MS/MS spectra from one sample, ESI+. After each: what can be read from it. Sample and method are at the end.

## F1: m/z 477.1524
71.9110: 4
89.0525: 3
289.9684: 4
433.1633: 15 C24H26NaO6+ (CO2 lost)
459.1431: 34 C25H24NaO7+ (H2O lost)
477.1532: 100 C25H26NaO8+ precursor
Result: Ion C25H26NaO8+, likely [M+Na]+ of C25H26O8; structure open. Confidence 0.70. RT = 1345 s

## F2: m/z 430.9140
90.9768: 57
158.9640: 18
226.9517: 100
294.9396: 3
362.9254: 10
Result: Likely inorganic or metal-containing ion. Confidence 0.80. RT = 1344 s

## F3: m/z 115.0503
56.0500: 13 C3H6N+ (CHNO2 lost)
59.0370: 100
59.0609: 12 C2H7N2+ (C2O2 lost)
69.0450: 6 C3H5N2+ (CH2O2 lost)
70.0653: 32
72.0810: 12
73.0762: 27
74.0601: 8
74.0965: 30
82.0528: 14
Result: Ion formula probably C4H7N2O2+. Confidence 0.62. RT = 1334 s

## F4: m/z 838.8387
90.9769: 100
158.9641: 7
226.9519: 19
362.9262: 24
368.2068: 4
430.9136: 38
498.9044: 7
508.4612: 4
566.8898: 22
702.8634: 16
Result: Reads as salt cluster ion (C12H8O20F6Na11+). Confidence 0.72. RT = 1348 s

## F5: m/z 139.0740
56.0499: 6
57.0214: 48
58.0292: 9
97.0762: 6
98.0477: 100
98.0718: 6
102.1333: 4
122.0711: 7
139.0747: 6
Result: Small ions: 122.0711 C6H8N3+, 98.0718 C4H8N3+, 97.0762 C5H9N2+. Formula: undetermined. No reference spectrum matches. RT = 1323 s

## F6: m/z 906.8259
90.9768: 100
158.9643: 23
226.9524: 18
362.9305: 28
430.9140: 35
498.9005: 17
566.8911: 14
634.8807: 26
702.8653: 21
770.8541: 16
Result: Reads as salt cluster ion (C13H13O26Na14+). Confidence 0.80. RT = 1349 s

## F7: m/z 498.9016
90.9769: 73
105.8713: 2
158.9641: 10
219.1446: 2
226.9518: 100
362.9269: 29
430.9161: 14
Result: Likely inorganic or metal-containing ion. Confidence 0.80. RT = 1356 s

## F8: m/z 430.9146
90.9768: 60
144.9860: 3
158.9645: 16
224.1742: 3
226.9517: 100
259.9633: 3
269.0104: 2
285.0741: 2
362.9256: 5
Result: Likely inorganic or metal-containing ion. Confidence 0.80. RT = 1335 s

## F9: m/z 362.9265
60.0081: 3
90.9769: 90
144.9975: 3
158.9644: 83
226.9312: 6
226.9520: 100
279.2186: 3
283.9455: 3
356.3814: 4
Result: Likely inorganic or metal-containing ion. Confidence 0.80. RT = 1351 s

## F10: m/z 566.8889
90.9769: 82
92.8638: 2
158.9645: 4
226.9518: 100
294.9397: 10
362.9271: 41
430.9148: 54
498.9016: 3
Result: Likely inorganic or metal-containing ion. Confidence 0.80. RT = 1358 s

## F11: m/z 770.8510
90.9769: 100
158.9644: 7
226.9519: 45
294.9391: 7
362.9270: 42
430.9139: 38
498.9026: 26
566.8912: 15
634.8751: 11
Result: Reads as salt cluster ion (C11H7O18F6Na10+). Confidence 0.90. RT = 1355 s

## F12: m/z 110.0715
68.0497: 13 C4H6N+ (CH2N2 lost)
69.0450: 17 C3H5N2+ (C2H3N lost)
72.9373: 1
77.9989: 6
83.0606: 5 C4H7N2+ (HCN lost)
87.0042: 19
93.0450: 3 C5H5N2+ (NH3 lost)
96.0095: 1
110.0715: 100 C5H8N3+ precursor
Result: The ion is C5H8N3+. Confidence 1.00. RT = 1322 s

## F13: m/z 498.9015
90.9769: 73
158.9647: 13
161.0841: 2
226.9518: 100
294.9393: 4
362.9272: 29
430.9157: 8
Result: Likely inorganic or metal-containing ion. Confidence 0.80. RT = 1347 s

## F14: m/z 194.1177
58.0656: 9 C3H8N+
77.0463: 5
107.0491: 13 C7H7O+ (C4H9NO lost)
135.0441: 66 C8H7O2+ (C3H9N lost)
168.1382: 7
194.1180: 100 C11H16NO2+ precursor
Result: Tentatively (4-carboxyphenyl)methyl-trimethylazanium, C[N+](C)(C)Cc1ccc(C(=O)O)cc1 or a related isomer (C11H16NO2, [M]+). Confidence 0.52. RT = 1333 s.
Ranked candidates for C11H16NO2 [M]+: (4-carboxyphenyl)methyl-trimethylazanium, C[N+](C)(C)Cc1ccc(C(=O)O)cc1 34%; (3-carboxyphenyl)methyl-trimethylazanium, C[N+](C)(C)Cc1cccc(C(=O)O)c1 6%; other 60%

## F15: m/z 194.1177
58.0656: 18 C3H8N+
107.0494: 19 C7H7O+ (C4H9NO lost)
135.0443: 60 C8H7O2+ (C3H9N lost)
153.0649: 1
194.1178: 100 C11H16NO2+ precursor
Result: Tentatively (4-carboxyphenyl)methyl-trimethylazanium, C[N+](C)(C)Cc1ccc(C(=O)O)cc1 or a related isomer (C11H16NO2, [M]+). Confidence 0.52. RT = 1342 s.
Ranked candidates for C11H16NO2 [M]+: (4-carboxyphenyl)methyl-trimethylazanium, C[N+](C)(C)Cc1ccc(C(=O)O)cc1 35%; (3-carboxyphenyl)methyl-trimethylazanium, C[N+](C)(C)Cc1cccc(C(=O)O)c1 6%; other 59%

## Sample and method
Species: Eurotium cristatum
Study: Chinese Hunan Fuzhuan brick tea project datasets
